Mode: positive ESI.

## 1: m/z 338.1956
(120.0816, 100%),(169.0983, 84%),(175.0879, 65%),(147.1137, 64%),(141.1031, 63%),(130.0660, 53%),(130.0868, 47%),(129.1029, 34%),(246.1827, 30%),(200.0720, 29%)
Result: Fragments with one fitting formula: 147.1137 C6H15N2O2+, 130.0660 C9H8N+, 120.0816 C8H10N+. Elutes at 2.8 min.

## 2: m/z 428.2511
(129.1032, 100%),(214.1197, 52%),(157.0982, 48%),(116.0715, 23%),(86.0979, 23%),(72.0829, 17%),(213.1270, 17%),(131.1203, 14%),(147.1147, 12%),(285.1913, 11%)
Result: Tentatively CC(C)C(NC(=O)CN)C(=O)NCC(=O)NC(C(=O)N1CCCC1C(=O)O)C(C)C or a related isomer (C19H33N5O6, [M+H]+). Class: Polypeptides. Elutes at 2.9 min.
Fragment ions: 86.0979 C5H12N+; 116.0715 C5H10NO2+; 129.1032 C6H13N2O+; 147.1147 C6H15N2O2+; 157.0982 C7H13N2O2+; 213.1270 C13H15N3+•; 214.1197 C9H16N3O3+
Candidates for C19H33N5O6 [M+H]+, with the chance of each: CC(C)C(NC(=O)CN)C(=O)NCC(=O)NC(C(=O)N1CCCC1C(=O)O)C(C)C (0.58); something else (0.42)

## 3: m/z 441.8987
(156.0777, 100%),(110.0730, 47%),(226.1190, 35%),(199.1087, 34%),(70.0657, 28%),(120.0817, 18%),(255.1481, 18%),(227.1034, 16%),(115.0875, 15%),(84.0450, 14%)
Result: Fragments with one fitting formula: 120.0817 C8H10N+, 115.0875 C5H11N2O+, 84.0450 C4H6NO+, 70.0657 C4H8N+. Elutes at 2.9 min.

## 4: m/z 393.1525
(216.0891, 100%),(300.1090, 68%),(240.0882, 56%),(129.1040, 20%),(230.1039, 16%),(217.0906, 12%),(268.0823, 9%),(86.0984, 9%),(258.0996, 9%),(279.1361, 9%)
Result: [M+H]+ of C16H20N6O6; best candidate, uncertain: COC(=O)NC(C(=O)OC)C(O)Cc1c(C)nc2n(C)c3nc[nH]c3c(=O)n12. Elutes at 2.9 min.
Fragment ions: 129.1040 C6H13N2O+; 268.0823 C12H14NO6+ (C4H7N5 lost); 300.1090 C11H16N4O6+•
Candidates for C16H20N6O6 [M+H]+, with the chance of each: COC(=O)NC(C(=O)OC)C(O)Cc1c(C)nc2n(C)c3nc[nH]c3c(=O)n12 (0.62); COC(=O)NC(CC(O)c1c(C)nc2n(C)c3nc[nH]c3c(=O)n12)C(=O)OC (in silico) (0.03); something else (0.35)

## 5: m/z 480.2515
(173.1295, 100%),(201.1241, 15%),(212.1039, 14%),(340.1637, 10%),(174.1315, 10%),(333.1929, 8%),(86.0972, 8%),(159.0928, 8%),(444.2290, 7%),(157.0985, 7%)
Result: Fragments with one fitting formula: 159.0928 C10H11N2+, 86.0972 C5H12N+. Elutes at 3.0 min.

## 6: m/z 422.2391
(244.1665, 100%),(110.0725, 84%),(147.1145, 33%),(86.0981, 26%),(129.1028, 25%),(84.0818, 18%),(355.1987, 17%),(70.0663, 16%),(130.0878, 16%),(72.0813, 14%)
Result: Fragments with one fitting formula: 130.0878 C6H12NO2+, 84.0818 C5H10N+, 72.0813 C4H10N+, 70.0663 C4H8N+. Elutes at 3.0 min.

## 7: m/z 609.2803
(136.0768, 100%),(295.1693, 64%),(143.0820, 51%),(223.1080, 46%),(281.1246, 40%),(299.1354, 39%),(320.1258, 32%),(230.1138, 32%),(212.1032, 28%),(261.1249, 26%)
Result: Fragments with one fitting formula: 143.0820 C6H11N2O2+, 136.0768 C8H10NO+. Elutes at 3.0 min.

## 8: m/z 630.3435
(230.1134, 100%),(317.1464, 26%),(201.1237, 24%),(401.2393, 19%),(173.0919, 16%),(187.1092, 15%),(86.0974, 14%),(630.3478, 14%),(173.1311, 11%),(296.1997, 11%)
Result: Ion formula probably C27H48N7O10+. This scan alone may not settle the call. Elutes at 3.0 min.
Fragment ions: 86.0974 C5H12N+; 187.1092 C8H15N2O3+; 201.1237 C9H17N2O3+; 230.1134 C7H14N6O3+•; 296.1997 C15H26N3O3+; 630.3478 precursor

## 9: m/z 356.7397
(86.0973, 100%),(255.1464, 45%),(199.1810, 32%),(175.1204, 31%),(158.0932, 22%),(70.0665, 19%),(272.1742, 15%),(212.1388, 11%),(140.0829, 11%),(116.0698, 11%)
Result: Fragments with one fitting formula: 86.0973 C5H12N+, 70.0665 C4H8N+. Elutes at 3.1 min.

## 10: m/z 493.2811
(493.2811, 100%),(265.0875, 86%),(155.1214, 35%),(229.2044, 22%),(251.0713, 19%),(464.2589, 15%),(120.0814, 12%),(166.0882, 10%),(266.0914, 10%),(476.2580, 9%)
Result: Tentatively O=C1CC2NCCCNCCCCN(CCCN1)C(=O)C1c3c(cccc32)OC1c1ccc(O)cc1 or a related isomer (C28H36N4O4, [M+H]+). Elutes at 3.1 min.
Fragment ions: 120.0814 C8H10N+; 166.0882 C9H12NO2+; 229.2044 C11H25N4O+; 251.0713 C16H11O3+; 265.0875 C17H13O3+; 464.2589 C27H34N3O4+ (CH3N lost); 476.2580 C28H34N3O4+ (NH3 lost); 493.2811 precursor
Candidates for C28H36N4O4 [M+H]+, with the chance of each: O=C1C2c3cc(ccc3OC2c2ccc(O)cc2)C2CC(O)=NCCCN1CCCCNCCCN2 (0.27); O=C1CC2NCCCNCCCCN(CCCN1)C(=O)C=Cc1ccc(O)c(c1)Oc1ccc2cc1 (0.15); O=C1CC2NCCCNCCCCN(CCCN1)C(=O)C1c3c(cccc32)OC1c1ccc(O)cc1 (0.14); something else (0.44)

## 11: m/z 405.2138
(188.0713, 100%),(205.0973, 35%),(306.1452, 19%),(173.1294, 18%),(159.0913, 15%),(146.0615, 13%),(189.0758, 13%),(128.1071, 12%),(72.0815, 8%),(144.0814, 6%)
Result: [M+H]+ of C20H28N4O5; probably CC(C)C(N)C(=O)NC(C(=O)NC(Cc1c[nH]c2ccccc12)C(=O)O)C(C)O or a near isomer. Class: Polypeptides. Elutes at 3.2 min.
Fragment ions: 72.0815 C4H10N+; 128.1071 C7H14NO+; 144.0814 C10H10N+; 146.0615 C9H8NO+; 173.1294 C8H17N2O2+; 188.0713 C11H10NO2+; 205.0973 C11H13N2O2+; 306.1452 C15H20N3O4+ (C5H9NO lost)
Candidates for C20H28N4O5 [M+H]+, with the chance of each: CC(C)C(N)C(=O)NC(C(=O)NC(Cc1c[nH]c2ccccc12)C(=O)O)C(C)O (0.73); something else (0.27)

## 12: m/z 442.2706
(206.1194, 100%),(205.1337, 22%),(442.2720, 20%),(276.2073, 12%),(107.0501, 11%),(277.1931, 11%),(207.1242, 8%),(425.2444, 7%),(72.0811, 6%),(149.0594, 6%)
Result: Ion C25H36N3O4+, likely [M+H]+ of C25H35N3O4; structure open. Class: Phenols. Elutes at 3.2 min.
Fragment ions: 72.0811 C4H10N+; 107.0501 C7H7O+; 205.1337 C12H17N2O+; 206.1194 C12H16NO2+; 276.2073 C16H26N3O+ (C9H10O3 lost); 277.1931 C16H25N2O2+ (C9H11NO2 lost); 425.2444 C25H33N2O4+ (NH3 lost); 442.2720 precursor
Candidates for C25H35N3O4 [M+H]+, with the chance of each: NCCCCN(CCCNC(=O)CCc1ccc(O)cc1)C(=O)CCc1ccc(O)cc1 (in silico) (0.11); O=C(CCc1ccc(O)cc1)NCCCCNCCCNC(=O)CCc1ccc(O)cc1 (in silico) (0.05); something else (0.84)

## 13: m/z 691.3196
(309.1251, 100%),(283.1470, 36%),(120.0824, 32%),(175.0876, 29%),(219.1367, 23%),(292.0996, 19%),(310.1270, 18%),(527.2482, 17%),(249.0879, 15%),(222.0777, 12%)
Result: Ion formula probably C33H47N4O12+. Elutes at 3.2 min.
Fragment ions: 120.0824 C8H10N+; 175.0876 C10H11N2O+; 219.1367 C9H19N2O4+; 222.0777 C11H12NO4+; 249.0879 C12H13N2O4+; 283.1470 C17H19N2O2+; 309.1251 C18H17N2O3+; 527.2482 C24H37N3O10+•

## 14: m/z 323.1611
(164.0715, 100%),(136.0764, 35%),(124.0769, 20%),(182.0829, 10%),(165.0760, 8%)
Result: Ion formula probably C16H23N2O5+. Elutes at 3.3 min.
Fragment ions: 124.0769 C7H10NO+ (C9H13NO4 lost); 136.0764 C8H10NO+ (C8H13NO4 lost); 164.0715 C9H10NO2+ (C7H13NO3 lost); 182.0829 C9H12NO3+ (C7H11NO2 lost)

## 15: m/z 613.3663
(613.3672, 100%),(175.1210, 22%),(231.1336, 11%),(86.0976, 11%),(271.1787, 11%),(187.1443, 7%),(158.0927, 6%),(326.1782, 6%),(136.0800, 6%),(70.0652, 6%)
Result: Ion C27H49N8O8+, likely [M+H]+ of C27H48N8O8; structure open. Class: Polypeptides. This scan alone may not settle the call. Elutes at 3.3 min.
Fragment ions: 70.0652 C4H8N+; 86.0976 C5H12N+; 158.0927 C6H12N3O2+; 271.1787 C12H23N4O3+; 326.1782 C20H24NO3+; 613.3672 precursor

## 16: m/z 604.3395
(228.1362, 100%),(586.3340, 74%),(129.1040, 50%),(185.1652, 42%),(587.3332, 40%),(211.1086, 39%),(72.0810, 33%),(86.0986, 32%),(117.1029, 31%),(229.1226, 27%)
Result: Fragments with one fitting formula: 129.1040 C6H13N2O+, 117.1029 C5H13N2O+, 72.0810 C4H10N+. Elutes at 3.3 min.

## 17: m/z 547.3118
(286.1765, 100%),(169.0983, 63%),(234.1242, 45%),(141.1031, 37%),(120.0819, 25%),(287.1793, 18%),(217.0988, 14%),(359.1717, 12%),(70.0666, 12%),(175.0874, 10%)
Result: Fragments with one fitting formula: 120.0819 C8H10N+, 70.0666 C4H8N+. Elutes at 3.4 min.

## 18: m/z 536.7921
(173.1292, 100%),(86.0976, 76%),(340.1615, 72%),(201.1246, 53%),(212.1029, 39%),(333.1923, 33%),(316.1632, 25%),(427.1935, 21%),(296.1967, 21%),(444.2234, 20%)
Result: Fragments with one fitting formula: 86.0976 C5H12N+. Elutes at 3.4 min.

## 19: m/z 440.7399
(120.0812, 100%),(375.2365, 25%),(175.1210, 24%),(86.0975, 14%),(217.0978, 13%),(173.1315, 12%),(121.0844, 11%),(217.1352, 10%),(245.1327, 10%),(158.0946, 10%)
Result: Fragments with one fitting formula: 120.0812 C8H10N+, 86.0975 C5H12N+. Elutes at 3.5 min.

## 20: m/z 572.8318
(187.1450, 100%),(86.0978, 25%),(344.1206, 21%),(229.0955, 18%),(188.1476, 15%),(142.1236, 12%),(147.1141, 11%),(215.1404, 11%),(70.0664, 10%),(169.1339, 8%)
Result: Fragments with one fitting formula: 86.0978 C5H12N+, 70.0664 C4H8N+. Elutes at 3.5 min.

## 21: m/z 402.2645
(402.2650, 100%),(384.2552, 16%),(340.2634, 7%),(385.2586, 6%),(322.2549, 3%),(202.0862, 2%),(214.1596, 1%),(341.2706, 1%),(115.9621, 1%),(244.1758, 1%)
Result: Ion formula probably C24H36NO4+. This scan alone may not settle the call. Elutes at 3.6 min.
Fragment ions: 214.1596 C15H20N+ (C9H16O4 lost); 322.2549 C23H32N+ (CH4O4 lost); 384.2552 C24H34NO3+ (H2O lost); 402.2650 precursor
Candidates for C24H35NO4 [M+H]+, with the chance of each: Aspochalasin M, CC1=CC2C=C(C)C(C)C3C(CC(C)C)NC(=O)C23C(=O)CCC(O)C(=O)CC1 (0.09); Aspergillin PZ, CC1=CC2C3C(CC(=O)C24C(=O)NC(CC(C)C)C4C1C)C1OC3(C)CCC1O (0.06); Aspochalasin D, CC1=CC2C=C(C)C(C)C3C(CC(C)C)N=C(O)C23C(=O)C=CC(O)C(O)CC1 (0.04); something else (0.81)

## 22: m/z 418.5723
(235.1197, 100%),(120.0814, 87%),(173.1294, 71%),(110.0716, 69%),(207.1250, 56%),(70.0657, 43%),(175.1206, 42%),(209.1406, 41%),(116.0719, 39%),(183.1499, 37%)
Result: Fragments with one fitting formula: 120.0814 C8H10N+, 116.0719 C5H10NO2+, 110.0716 C5H8N3+, 70.0657 C4H8N+. Elutes at 3.6 min.

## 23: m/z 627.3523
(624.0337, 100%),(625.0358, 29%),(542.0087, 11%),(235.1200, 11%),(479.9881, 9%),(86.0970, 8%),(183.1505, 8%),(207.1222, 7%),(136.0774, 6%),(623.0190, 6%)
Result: Fragments with one fitting formula: 136.0774 C8H10NO+, 86.0970 C5H12N+. Elutes at 3.6 min.

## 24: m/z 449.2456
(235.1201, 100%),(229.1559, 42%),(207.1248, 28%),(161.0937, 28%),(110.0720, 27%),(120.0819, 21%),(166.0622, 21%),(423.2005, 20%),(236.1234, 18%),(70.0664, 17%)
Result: Probably not a sample metabolite as such: magnesium adduct ion, MgC17H37N4O8+. Elutes at 3.6 min.

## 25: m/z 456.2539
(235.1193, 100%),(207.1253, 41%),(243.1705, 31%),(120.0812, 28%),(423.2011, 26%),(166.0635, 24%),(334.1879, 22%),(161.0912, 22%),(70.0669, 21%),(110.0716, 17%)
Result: Fragments with one fitting formula: 120.0812 C8H10N+, 110.0716 C5H8N3+. Elutes at 3.9 min.

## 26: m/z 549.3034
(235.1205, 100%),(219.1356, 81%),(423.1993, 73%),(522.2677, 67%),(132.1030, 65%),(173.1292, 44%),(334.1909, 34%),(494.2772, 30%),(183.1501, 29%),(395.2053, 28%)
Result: Fragments with one fitting formula: 132.1030 C6H14NO2+. Elutes at 4.0 min.

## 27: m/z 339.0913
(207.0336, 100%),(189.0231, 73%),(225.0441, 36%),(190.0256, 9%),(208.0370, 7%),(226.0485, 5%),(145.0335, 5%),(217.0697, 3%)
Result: Likely siloxane background ion. Elutes at 4.0 min.

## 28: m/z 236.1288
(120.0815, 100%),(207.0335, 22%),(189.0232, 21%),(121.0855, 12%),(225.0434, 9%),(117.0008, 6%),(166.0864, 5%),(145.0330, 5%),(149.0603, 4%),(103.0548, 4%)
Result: Ion formula probably C13H18NO3+. This spectrum alone may not be enough to confirm it. Elutes at 4.0 min.
Fragment ions: 103.0548 C8H7+ (C5H11NO3 lost); 120.0815 C8H10N+ (C5H8O3 lost); 149.0603 C9H9O2+ (C4H9NO lost); 166.0864 C9H12NO2+ (C4H6O lost)
Candidates for C13H17NO3 [M+H]+, with the chance of each: Phe-C4:0, CCCC(=O)NC(Cc1ccccc1)C(=O)O (0.36); 2-(2-methylpropanoylamino)-3-phenylpropanoic acid, CC(C)C(=O)NC(Cc1ccccc1)C(=O)O (0.04); something else (0.60)

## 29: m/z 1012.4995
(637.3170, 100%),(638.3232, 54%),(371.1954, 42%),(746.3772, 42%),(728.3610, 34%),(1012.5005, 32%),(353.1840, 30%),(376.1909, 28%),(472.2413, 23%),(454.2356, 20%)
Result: Ion C48H70N9O15+, likely [M+H]+ of C48H69N9O15; structure open. Elutes at 4.1 min.

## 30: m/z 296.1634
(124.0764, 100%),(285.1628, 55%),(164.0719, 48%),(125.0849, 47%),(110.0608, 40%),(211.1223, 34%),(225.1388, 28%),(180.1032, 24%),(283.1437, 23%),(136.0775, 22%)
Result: Fragments with one fitting formula: 136.0775 C8H10NO+. Elutes at 4.2 min.

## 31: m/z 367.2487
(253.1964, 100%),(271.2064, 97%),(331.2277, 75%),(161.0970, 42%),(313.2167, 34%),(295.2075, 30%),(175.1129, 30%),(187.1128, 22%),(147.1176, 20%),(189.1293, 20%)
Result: [M+H]+ of C21H34O5; best candidate, uncertain: Cortolone, CC12CCC(O)CC1CCC1C2C(=O)CC2(C)C1CCC2(O)C(O)CO. Class: Steroids and steroid derivatives. Elutes at 4.4 min.
Fragment ions: 147.1176 C11H15+; 161.0970 C11H13O+; 175.1129 C12H15O+ (C9H20O4 lost); 187.1128 C13H15O+ (C8H20O4 lost); 189.1293 C13H17O+ (C8H18O4 lost); 253.1964 C19H25+ (C2H10O5 lost); 271.2064 C19H27O+ (C2H8O4 lost); 295.2075 C21H27O+ (H8O4 lost); 313.2167 C21H29O2+ (3 H2O lost); 331.2277 C21H31O3+ (2 H2O lost)
Candidates for C21H34O5 [M+H]+, with the chance of each: Cortolone, CC12CCC(O)CC1CCC1C2C(=O)CC2(C)C1CCC2(O)C(O)CO (0.56); something else (0.44)

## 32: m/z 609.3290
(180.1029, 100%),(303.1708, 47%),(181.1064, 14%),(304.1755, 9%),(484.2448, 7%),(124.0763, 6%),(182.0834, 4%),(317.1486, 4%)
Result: Ion C33H45N4O7+, likely [M+H]+ of C33H44N4O7; structure open. Class: Tetrapyrroles and derivatives. Elutes at 4.5 min.
Fragment ions: 124.0763 C7H10NO+; 180.1029 C10H14NO2+; 303.1708 C17H23N2O3+; 484.2448 C26H34N3O6+ (C7H11NO lost)
Candidates for C33H44N4O7 [M+H]+, with the chance of each: CCC1=C(C)C(Cc2[nH]c(Cc3[nH]c(CC4NC(=O)C(C)=C4CCO)c(C)c3CCC(=O)O)c(CCC(=O)O)c2C)NC1=O (0.30); CC=C1C(=O)NC(Cc2[nH]c(Cc3[nH]c(=CC4NC(=O)C(C)C4CC)c(=CO)c3CCC(=O)O)c(CCC(=O)O)c2C)C1C (0.04); CCC1C(=O)NC(Cc2[nH]c(Cc3[nH]c(C=C4NC(=O)C(C)C4CC)c(C)c3CCC(=O)O)c(CCC(=O)O)c2C)C1=CO (0.04); something else (0.62)

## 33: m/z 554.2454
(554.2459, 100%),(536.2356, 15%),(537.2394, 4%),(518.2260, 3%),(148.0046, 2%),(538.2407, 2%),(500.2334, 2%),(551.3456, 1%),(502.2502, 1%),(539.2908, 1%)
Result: Neutral losses: H2O to 536.2356, 2 H2O to 518.2260. Elutes at 4.6 min.

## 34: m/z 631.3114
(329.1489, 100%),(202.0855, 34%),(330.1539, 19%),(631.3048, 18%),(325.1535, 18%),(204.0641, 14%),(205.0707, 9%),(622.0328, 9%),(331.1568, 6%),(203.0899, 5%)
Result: Ion formula probably C33H44N4NaO7+. Elutes at 4.6 min.
Fragment ions: 202.0855 C10H13NNaO2+; 204.0641 C9H11NNaO3+
Candidates for C33H44N4O7 [M+Na]+, with the chance of each: CCC1=C(C)C(Cc2[nH]c(Cc3[nH]c(CC4NC(=O)C(C)=C4CCO)c(C)c3CCC(=O)O)c(CCC(=O)O)c2C)NC1=O (0.25); something else (0.75)

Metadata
Organism or sample type: Acinonyx jubatus
MS platform: maXis
Study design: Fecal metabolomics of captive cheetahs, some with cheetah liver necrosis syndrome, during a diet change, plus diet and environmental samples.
Run details: treatment: pre-transition diet; material: feces; health: healthy
Project: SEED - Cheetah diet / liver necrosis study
Tags: cheetah, liver, diet, food, fecal
